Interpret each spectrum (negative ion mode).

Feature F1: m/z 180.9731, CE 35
64.914|4
92.920|11
92.994|15
95.054|4
108.021|6
112.985|100 C2F3O2- (CHNaO2 lost)
136.983|14 C2HF3NaO2- (CO2 lost)
147.110|4
Result: Likely Trifluoroacetic acid, O=C(O)C(F)(F)F (C2HF3O2, [M-H+HCOONa]-). Class: Carboxylic acids and derivatives. This ion alone may not settle the call. The spectrum may be mixed. RT 9.2 min.

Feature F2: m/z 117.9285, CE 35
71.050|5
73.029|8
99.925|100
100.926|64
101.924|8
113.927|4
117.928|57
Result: Likely inorganic or metal-containing ion. RT 9.2 min.

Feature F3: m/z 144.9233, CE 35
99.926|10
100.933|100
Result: Likely inorganic or metal-containing ion. RT 9.2 min.

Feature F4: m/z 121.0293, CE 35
75.009|11
77.062|6
80.064|6
92.026|31 C6H4O-•
121.029|100 C7H5O2- (precursor)
Result: Tentative composition C7H5O2-. RT 9.2 min.
Chance of each structure for C7H6O2 [M-H]-: 4-hydroxybenzaldehyde, O=Cc1ccc(O)cc1: 0.30; something else: 0.70

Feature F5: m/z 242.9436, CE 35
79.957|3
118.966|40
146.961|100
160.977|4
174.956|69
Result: Likely inorganic or metal-containing ion. A better scan would help confirm this. RT 9.2 min.

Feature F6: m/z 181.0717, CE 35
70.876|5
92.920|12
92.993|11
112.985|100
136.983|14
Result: Tentative composition C6H13O6-. Some main peaks are unassigned, so the spectrum may be mixed. RT 9.2 min.

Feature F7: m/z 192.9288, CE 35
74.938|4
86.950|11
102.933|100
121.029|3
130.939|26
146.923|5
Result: Likely inorganic or metal-containing ion. The spectrum may be mixed. RT 9.2 min.

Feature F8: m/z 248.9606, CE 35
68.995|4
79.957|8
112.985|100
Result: Likely inorganic or metal-containing ion. A better scan would help confirm this. RT 9.2 min.

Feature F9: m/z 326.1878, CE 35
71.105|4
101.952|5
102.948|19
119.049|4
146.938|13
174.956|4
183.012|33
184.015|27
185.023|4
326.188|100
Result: The ion is C18H29O3S-. The selected precursor is its M+1 isotope peak. RT 9.2 min.

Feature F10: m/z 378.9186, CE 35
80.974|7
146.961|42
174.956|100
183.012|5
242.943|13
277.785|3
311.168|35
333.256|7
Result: Likely inorganic or metal-containing ion. RT 9.2 min.

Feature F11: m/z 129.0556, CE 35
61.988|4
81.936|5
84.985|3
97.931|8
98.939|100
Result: Tentative composition C6H9O3-. A better scan would help confirm this. Some main peaks are unassigned, so the spectrum may be mixed. The spectrum may be mixed. RT 9.2 min.

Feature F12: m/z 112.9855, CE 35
68.995|100 CF3- (CO2 lost)
84.990|5 CF3O- (CO lost)
112.985|3 C2F3O2- (precursor)
Result: Likely Trifluoroacetic acid, O=C(O)C(F)(F)F (C2HF3O2, [M-H]-). Class: Carboxylic acids and derivatives. RT 9.2 min.
Chance of each structure for C2HF3O2 [M-H]-: Trifluoroacetic acid, O=C(O)C(F)(F)F: 0.81; something else: 0.19

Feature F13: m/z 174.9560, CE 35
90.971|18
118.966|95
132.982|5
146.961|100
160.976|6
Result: Probably not a sample metabolite as such: calcium adduct ion, CaC3H3O6-. RT 9.2 min.

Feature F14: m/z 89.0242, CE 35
53.020|2
69.999|2
71.014|4 C3H3O2- (H2O lost)
89.024|100 C3H5O3- (precursor)
Result: Tentative composition C3H5O3-. RT 9.2 min.
Chance of each structure for C3H6O3 [M-H]-: Dihydroxyacetone, O=C(CO)CO: 0.11; something else: 0.89

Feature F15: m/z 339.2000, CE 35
79.957|2
103.924|1
106.990|2
117.984|1
160.805|2
183.012|43 C8H7O3S- (C11H24 lost)
184.020|6 C8H8O3S-•
264.798|2
271.700|2
339.200|100 C19H31O3S- (precursor)
Result: Tentative composition C19H31O3S-. RT 9.2 min.
Chance of each structure for C19H32O3S [M-H]-: 4-tridecan-3-ylbenzenesulfonic acid, CCCCCCCCCCC(CC)c1ccc(S(=O)(=O)O)cc1: 0.13; 4-tridecylbenzenesulfonic acid, CCCCCCCCCCCCCc1ccc(S(=O)(=O)O)cc1: 0.04; 3-tridecylbenzenesulfonic acid, CCCCCCCCCCCCCc1cccc(S(=O)(=O)O)c1: 0.03; 4-(5-methyldodecan-3-yl)benzenesulfonic acid, CCCCCCCC(C)CC(CC)c1ccc(S(=O)(=O)O)cc1: 0.03; something else: 0.77

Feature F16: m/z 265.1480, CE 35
61.988|6
79.957|6
96.960|100 HO4S- (C12H24 lost)
265.148|43 C12H25O4S- (precursor)
Result: Likely Dodecyl sulfate, CCCCCCCCCCCCOS(=O)(=O)O or a close isomer (C12H26O4S, [M-H]-). Class: Organic sulfuric acids and derivatives. RT 9.2 min.
Chance of each structure for C12H26O4S [M-H]-: Dodecyl sulfate, CCCCCCCCCCCCOS(=O)(=O)O: 0.73; something else: 0.27

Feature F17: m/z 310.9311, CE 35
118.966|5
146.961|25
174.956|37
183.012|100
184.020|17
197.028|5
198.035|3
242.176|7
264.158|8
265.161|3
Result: Likely inorganic or metal-containing ion. A better scan would help confirm this. The spectrum may be mixed. RT 9.2 min.

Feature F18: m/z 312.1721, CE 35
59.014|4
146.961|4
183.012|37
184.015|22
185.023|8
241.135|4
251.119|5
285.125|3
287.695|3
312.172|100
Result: The ion is C17H27O3S-. The selected precursor is its M+1 isotope peak. RT 9.2 min.

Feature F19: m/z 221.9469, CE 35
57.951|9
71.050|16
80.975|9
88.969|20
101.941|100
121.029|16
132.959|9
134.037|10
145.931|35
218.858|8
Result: Likely inorganic or metal-containing ion. RT 9.2 min.

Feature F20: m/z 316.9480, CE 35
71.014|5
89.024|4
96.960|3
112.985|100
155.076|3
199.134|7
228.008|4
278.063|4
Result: Likely inorganic or metal-containing ion. RT 9.2 min.

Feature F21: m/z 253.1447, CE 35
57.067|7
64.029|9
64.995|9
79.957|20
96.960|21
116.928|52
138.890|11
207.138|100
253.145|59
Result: The ion is C14H21O4-. RT 9.2 min.

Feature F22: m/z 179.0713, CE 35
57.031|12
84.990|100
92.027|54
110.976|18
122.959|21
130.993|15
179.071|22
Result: The ion is C10H11O3-. Some main peaks are unassigned, so the spectrum may be mixed. The spectrum may be mixed. RT 9.2 min.

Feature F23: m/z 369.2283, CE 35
83.050|20 C5H7O-
96.960|30
113.096|9 C7H13O-
121.066|10 C8H9O-
163.113|34 C11H15O-
169.087|64 C9H13O3-
195.102|35 C11H15O3- (C9H18O3 lost)
207.102|21 C12H15O3- (C8H18O3 lost)
245.191|23 C17H25O- (C3H8O5 lost)
369.228|100 C20H33O6- (precursor)
Result: Likely TXB2, CCCCCC(O)C=CC1OC(O)CC(O)C1CC=CCCCC(=O)O or a close isomer (C20H34O6, [M-H]-). Class: Fatty Acyls. RT 9.2 min.
Chance of each structure for C20H34O6 [M-H]-: TXB2, CCCCCC(O)C=CC1OC(O)CC(O)C1CC=CCCCC(=O)O: 0.48; CCCCCC(O)C=CC1OC(CC=CCCCC(=O)O)C(O)CC1O: 0.03; something else: 0.49

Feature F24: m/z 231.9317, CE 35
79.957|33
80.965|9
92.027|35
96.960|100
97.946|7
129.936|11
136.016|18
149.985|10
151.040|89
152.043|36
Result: Likely inorganic or metal-containing ion. A better scan would help confirm this. The spectrum may be mixed. RT 9.2 min.

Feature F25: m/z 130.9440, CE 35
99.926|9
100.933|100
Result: Likely inorganic or metal-containing ion. RT 9.2 min.

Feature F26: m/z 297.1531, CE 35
59.014|3 C2H3O2-
79.957|2
96.960|2
132.058|2
183.012|52 C8H7O3S- (C8H18 lost)
184.020|11 C8H8O3S-•
189.128|12 C13H17O- (C3H8O2S lost)
197.028|2 C9H9O3S- (C7H16 lost)
251.129|9
297.153|100 C16H25O3S- (precursor)
Result: [M-H]- of C16H26O3S; a weak lead is 4-decan-3-ylbenzenesulfonic acid, CCCCCCCC(CC)c1ccc(S(=O)(=O)O)cc1 or something close to it. Class: Benzene and substituted derivatives. RT 9.2 min.
Chance of each structure for C16H26O3S [M-H]-: 4-decan-3-ylbenzenesulfonic acid, CCCCCCCC(CC)c1ccc(S(=O)(=O)O)cc1: 0.04; C10-LAS, CCCCCCC(CCC)c1ccc(S(=O)(=O)O)cc1: 0.04; 4-decan-2-ylbenzenesulfonic acid, CCCCCCCCC(C)c1ccc(S(=O)(=O)O)cc1: 0.03; something else: 0.89

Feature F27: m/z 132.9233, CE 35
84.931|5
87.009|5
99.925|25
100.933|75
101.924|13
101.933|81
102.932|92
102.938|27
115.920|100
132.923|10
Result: Likely inorganic or metal-containing ion. RT 9.2 min.

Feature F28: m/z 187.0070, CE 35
79.957|25
80.965|4 HO3S- (C7H6O lost)
107.050|100 C7H7O- (piece *Oc1ccc(C)cc1)
187.007|16 C7H7O4S- (precursor)
Result: Likely p-Cresol sulfate, Cc1ccc(OS(=O)(=O)O)cc1 (C7H8O4S, [M-H]-). Class: Organic sulfuric acids and derivatives. RT 9.2 min.
Chance of each structure for C7H8O4S [M-H]-: p-Cresol sulfate, Cc1ccc(OS(=O)(=O)O)cc1: 0.74; o-cresol sulfate, Cc1ccccc1OS(=O)(=O)O: 0.05; something else: 0.21

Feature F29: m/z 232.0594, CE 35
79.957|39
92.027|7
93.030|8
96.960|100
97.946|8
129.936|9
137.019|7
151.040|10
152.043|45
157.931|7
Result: Likely inorganic or metal-containing ion. A better scan would help confirm this. RT 9.2 min.

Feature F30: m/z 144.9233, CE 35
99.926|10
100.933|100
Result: Likely inorganic or metal-containing ion. RT 9.2 min.

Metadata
Species: Homo sapiens
Instrument: Thermo Fusion Tribrid Orbitrap
Run details: treatment: before FMT-AID; clinical group: ulcerative colitis; material: colon biopsy; sample source: Biopsy; chromatography: Reversed phase; ACQUITY UPLC CSH C18 (100 x 1 mm, 1.7 um); factor: Pre-FMT
Study: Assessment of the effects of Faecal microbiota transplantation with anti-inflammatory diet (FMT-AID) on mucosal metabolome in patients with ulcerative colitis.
